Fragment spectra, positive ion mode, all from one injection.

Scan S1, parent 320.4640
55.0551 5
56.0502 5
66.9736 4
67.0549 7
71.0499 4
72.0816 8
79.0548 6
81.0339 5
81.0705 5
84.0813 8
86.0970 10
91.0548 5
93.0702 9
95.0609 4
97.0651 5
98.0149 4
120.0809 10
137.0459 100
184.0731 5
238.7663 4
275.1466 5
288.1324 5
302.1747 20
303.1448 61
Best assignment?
Small ions: 120.0809 C8H10N+, 93.0702 C7H9+, 86.0970 C5H12N+, 84.0813 C5H10N+, 79.0548 C6H7+, 72.0816 C4H10N+, 67.0549 C5H7+. Eluted at 3.5 min.

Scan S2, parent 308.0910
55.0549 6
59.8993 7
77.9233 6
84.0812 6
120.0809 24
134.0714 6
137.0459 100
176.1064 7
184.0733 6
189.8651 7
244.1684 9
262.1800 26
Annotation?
Best ion formula, uncertain: C17H11N5Na+. A better scan would help confirm this. Eluted at 3.5 min.

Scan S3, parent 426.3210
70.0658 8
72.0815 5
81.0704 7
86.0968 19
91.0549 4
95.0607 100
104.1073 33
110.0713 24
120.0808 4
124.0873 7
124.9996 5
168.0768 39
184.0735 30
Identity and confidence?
Small ions: 104.1073 C5H14NO+, 95.0607 C5H7N2+, 86.0968 C5H12N+, 81.0704 C6H9+, 70.0658 C4H8N+. Possible markers: 104.1073 (choline). Eluted at 3.5 min.

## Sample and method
Sample origin: Papio
Instrument: Q Exactive
Preparation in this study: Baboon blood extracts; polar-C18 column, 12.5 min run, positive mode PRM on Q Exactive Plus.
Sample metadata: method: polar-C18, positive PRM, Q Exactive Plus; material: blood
Dataset: Massive UTEP BB Pos PRM 04192019
